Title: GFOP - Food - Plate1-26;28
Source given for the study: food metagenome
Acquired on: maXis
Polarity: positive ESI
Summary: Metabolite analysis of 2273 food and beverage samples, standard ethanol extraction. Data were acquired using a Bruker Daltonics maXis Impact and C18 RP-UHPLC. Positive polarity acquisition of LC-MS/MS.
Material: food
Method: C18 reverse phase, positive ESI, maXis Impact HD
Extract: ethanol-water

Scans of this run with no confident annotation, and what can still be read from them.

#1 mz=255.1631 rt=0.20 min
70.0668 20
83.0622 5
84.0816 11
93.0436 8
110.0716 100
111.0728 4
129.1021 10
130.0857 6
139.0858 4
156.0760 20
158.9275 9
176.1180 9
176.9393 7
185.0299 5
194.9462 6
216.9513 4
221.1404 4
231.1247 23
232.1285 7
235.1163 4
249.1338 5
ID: Fragments with one fitting formula: 84.0816 C5H10N+.

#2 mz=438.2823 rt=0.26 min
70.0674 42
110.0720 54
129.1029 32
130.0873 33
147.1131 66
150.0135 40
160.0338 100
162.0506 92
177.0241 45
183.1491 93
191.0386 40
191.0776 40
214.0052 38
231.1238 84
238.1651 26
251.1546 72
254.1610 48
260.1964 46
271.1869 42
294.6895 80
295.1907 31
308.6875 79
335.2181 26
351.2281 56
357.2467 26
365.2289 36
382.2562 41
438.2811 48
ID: Fragments with one fitting formula: 130.0873 C6H12NO2+, 129.1029 C6H13N2O+.

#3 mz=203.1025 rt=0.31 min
60.0467 4
70.0671 34
84.0827 3
85.0290 42 C4H5O2+
86.0321 3
114.0634 4
116.0708 100 C5H10NO2+ (C3H5NO2 lost)
117.0741 5
144.1006 5
145.0515 4
203.1026 2 C8H15N2O4+ (precursor)
ID: Tentative composition C8H15N2O4+. The call may need more than this one scan. Estimated probability 0.72.
Candidates for C8H14N2O4 [M+H]+, with the chance of each: Ser-Pro, NC(CO)C(=O)N1CCCC1C(=O)O 0.47; none of these 0.53

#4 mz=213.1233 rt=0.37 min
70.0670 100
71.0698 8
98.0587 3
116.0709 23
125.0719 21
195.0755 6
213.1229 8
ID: Composition C10H17N2O3+; not identified further. This scan alone may not settle the call. Some main peaks are unassigned, so the spectrum may be mixed.

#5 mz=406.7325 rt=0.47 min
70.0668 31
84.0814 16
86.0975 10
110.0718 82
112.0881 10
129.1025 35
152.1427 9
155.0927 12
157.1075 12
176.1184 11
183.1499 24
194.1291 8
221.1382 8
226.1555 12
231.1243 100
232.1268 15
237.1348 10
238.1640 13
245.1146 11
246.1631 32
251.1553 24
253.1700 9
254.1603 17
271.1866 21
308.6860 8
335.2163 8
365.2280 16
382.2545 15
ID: Fragments with one fitting formula: 152.1427 C10H18N+, 84.0814 C5H10N+. Often a marker: 84.0814 (lysine or pipecolate immonium); isomers are possible.

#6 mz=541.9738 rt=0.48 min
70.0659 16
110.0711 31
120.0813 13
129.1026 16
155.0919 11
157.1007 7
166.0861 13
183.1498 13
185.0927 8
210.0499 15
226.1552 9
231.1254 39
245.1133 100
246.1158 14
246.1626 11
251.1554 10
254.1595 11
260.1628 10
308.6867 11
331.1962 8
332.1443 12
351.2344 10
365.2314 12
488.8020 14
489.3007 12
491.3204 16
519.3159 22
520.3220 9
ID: Fragments with one fitting formula: 157.1007 C12H13+, 129.1026 C6H13N2O+, 120.0813 C8H10N+, 70.0659 C4H8N+. Often a marker: 70.0659 (proline immonium); isomers are possible.

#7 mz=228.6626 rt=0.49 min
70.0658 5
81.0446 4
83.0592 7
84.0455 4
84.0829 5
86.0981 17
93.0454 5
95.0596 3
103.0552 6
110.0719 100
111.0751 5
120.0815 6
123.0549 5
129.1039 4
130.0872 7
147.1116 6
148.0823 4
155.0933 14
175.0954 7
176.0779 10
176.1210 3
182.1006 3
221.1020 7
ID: Unassigned.

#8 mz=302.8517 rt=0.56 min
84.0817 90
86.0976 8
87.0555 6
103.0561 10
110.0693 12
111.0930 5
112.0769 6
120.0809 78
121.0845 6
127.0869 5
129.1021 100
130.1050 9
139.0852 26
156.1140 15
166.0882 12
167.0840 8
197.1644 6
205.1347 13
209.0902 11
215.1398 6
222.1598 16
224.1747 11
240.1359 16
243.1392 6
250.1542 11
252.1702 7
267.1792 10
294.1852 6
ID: Fragments with one fitting formula: 87.0555 C3H7N2O+, 84.0817 C5H10N+. Often a marker: 84.0817 (lysine or pipecolate immonium); isomers are possible.

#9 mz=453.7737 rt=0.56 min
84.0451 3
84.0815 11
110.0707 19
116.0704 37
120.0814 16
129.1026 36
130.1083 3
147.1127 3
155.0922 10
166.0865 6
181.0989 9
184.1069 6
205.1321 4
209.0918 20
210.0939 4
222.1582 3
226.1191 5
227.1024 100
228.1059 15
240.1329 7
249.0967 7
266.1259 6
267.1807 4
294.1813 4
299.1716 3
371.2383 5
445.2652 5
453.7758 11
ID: Fragments with one fitting formula: 155.0922 C6H11N4O+, 129.1026 C6H13N2O+, 120.0814 C8H10N+, 116.0704 C5H10NO2+, 110.0707 C5H8N3+, 84.0815 C5H10N+. Often a marker: 120.0814 (phenylalanine immonium), 110.0707 (histidine immonium); isomers are possible.

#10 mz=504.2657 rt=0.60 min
72.0827 14
102.0554 10 C4H8NO2+
120.0657 20 C4H10NO3+
130.0502 17 C5H8NO3+
141.0655 11 C6H9N2O2+
147.0766 30 C5H11N2O3+
157.0967 10 C7H13N2O2+
159.0767 35 C6H11N2O3+
171.1491 100 C9H19N2O+
172.1516 12
181.0596 6
187.0709 43 C7H11N2O4+
199.1443 44 C10H19N2O2+
200.1463 7
213.0871 11 C9H13N2O4+
217.0820 30 C8H13N2O5+
231.0970 30 C9H15N2O5+
245.0766 24 C9H13N2O6+
249.1072 7 C9H17N2O6+
256.1649 26 C12H22N3O3+
260.1594 11 C11H22N3O4+
270.1090 5 C11H16N3O5+
286.1389 16 C12H20N3O5+
288.1189 36 C11H18N3O6+
306.1294 11 C11H20N3O7+
357.2122 7
385.2071 8 C17H29N4O6+
405.1983 8 C16H29N4O8+ (C5H9NO lost)
ID: C21H38N5O9+; most likely C21H37N5O9 as [M+H]+. No structure assigned. Estimated probability 0.85.
Candidates for C21H37N5O9 [M+H]+, with the chance of each: CC(C)C(N)C(=O)NC(C(=O)NCC(=O)NC(CCC(=O)O)C(=O)NC(C(=O)O)C(C)O)C(C)C (in silico) 0.12; none of these 0.88

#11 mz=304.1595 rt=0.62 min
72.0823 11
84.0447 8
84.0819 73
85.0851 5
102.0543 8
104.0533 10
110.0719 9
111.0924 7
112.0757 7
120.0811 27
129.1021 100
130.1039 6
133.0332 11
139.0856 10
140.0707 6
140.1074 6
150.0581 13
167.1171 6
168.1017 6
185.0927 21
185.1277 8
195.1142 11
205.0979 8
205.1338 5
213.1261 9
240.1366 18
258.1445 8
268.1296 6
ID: Fragments with one fitting formula: 140.1074 C8H14NO+, 120.0811 C8H10N+, 111.0924 C6H11N2+, 102.0543 C4H8NO2+, 84.0447 C4H6NO+. Often a marker: 120.0811 (phenylalanine immonium); isomers are possible.

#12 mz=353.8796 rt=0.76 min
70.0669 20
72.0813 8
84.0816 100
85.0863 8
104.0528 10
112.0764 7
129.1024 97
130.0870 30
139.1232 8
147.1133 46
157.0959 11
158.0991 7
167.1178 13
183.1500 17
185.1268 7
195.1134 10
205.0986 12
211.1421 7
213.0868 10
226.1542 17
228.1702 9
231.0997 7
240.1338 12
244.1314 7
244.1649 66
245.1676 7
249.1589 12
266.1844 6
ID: Fragments with one fitting formula: 139.1232 C8H15N2+, 130.0870 C6H12NO2+, 112.0764 C6H10NO+, 84.0816 C5H10N+, 72.0813 C4H10N+. Often a marker: 84.0816 (lysine or pipecolate immonium); isomers are possible.

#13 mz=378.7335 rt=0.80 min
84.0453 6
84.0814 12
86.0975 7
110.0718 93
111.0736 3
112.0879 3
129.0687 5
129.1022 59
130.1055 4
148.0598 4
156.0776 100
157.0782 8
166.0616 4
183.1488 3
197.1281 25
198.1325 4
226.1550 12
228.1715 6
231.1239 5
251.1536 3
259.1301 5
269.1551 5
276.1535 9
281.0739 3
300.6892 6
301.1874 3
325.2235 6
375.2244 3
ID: Fragments with one fitting formula: 84.0814 C5H10N+, 84.0453 C4H6NO+.

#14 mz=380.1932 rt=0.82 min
84.0453 8 C4H6NO+
84.0824 12
86.0967 8 C5H12N+
102.0550 8 C4H8NO2+
110.0716 74 C5H8N3+
111.0745 5
129.0676 12
129.1020 100 C6H13N2O+
130.1054 7
133.0583 4
156.0767 97 C6H10N3O2+
157.0791 8
183.1503 5 C10H19N2O+
195.0774 5 C9H11N2O3+
197.1281 22 C10H17N2O2+
226.1559 18 C11H20N3O2+
228.1697 6 C11H22N3O2+
240.0975 8 C10H14N3O4+
241.0840 8
256.1627 6
259.1250 4
263.0622 5
276.1566 19 C11H22N3O5+
300.6881 7
325.2240 10
375.2245 5
378.1249 7
380.1917 15 C17H26N5O5+ (precursor)
ID: Tentative composition C17H26N5O5+. This scan alone may not settle the call. Estimated probability 0.81.

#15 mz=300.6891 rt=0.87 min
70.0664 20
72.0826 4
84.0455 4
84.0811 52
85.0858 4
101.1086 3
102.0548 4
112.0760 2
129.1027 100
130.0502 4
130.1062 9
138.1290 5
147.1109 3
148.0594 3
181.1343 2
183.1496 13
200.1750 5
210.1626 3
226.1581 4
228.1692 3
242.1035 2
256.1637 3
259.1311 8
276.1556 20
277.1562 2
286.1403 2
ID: Fragments with one fitting formula: 84.0811 C5H10N+. Often a marker: 84.0811 (lysine or pipecolate immonium); isomers are possible.

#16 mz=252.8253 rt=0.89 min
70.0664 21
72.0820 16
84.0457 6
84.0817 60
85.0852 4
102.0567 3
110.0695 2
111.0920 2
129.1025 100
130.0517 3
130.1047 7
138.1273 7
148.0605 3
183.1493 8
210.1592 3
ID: Unassigned.

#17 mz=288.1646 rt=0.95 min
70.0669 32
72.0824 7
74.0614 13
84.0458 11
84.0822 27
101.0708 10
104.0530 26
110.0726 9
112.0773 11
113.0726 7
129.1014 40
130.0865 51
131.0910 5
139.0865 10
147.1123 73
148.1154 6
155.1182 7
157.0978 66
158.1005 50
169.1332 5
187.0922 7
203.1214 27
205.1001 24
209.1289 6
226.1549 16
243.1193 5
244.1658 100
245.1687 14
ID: Fragments with one fitting formula: 147.1123 C6H15N2O2+, 130.0865 C6H12NO2+, 101.0708 C4H9N2O+.

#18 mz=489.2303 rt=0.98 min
87.0569 19
102.0556 25 C4H8NO2+
157.0605 33 C6H9N2O3+
166.0854 22 C9H12NO2+
171.0767 20 C7H11N2O3+
181.0606 26 C8H9N2O3+
183.0769 13 C8H11N2O3+
185.0552 13 C7H9N2O4+
187.1074 31 C8H15N2O3+
199.0715 44
200.1396 15 C9H18N3O2+
209.0561 19
212.0919 38
216.0979 85 C8H14N3O4+
226.0832 42 C9H12N3O4+
227.0662 37
229.1184 32
244.0927 100 C9H14N3O5+
245.0931 12
246.1451 30 C10H20N3O4+
294.1447 19 C14H20N3O4+
340.1484 13
341.1088 13 C13H17N4O7+
342.0934 16 C13H16N3O8+
358.1348 15 C13H20N5O7+
359.1200 40 C13H19N4O8+
368.1465 12
385.1712 18 C16H25N4O7+
ID: [M+H]+ of C19H32N6O9; a weak lead is CCC(C)C(NC(=O)C(CC(N)=O)NC(=O)C(CCC(=O)O)NC(=O)C(N)CC(N)=O)C(=O)O or something close to it. Estimated probability 0.52.
Candidates for C19H32N6O9 [M+H]+, with the chance of each: CCC(C)C(NC(=O)C(CC(N)=O)NC(=O)C(CCC(=O)O)NC(=O)C(N)CC(N)=O)C(=O)O 0.25; CC(C)CC(NC(=O)C(CC(N)=O)NC(=O)C(CCC(=O)O)NC(=O)C(N)CC(N)=O)C(=O)O (in silico) 0.08; none of these 0.67

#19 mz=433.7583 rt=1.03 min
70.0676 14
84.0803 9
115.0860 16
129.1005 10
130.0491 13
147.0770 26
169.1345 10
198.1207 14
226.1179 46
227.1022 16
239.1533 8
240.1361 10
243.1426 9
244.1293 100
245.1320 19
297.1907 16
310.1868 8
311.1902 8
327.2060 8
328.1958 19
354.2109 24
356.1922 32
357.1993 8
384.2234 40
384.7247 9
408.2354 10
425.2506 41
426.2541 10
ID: Fragments with one fitting formula: 169.1345 C9H17N2O+, 115.0860 C5H11N2O+, 84.0803 C5H10N+.
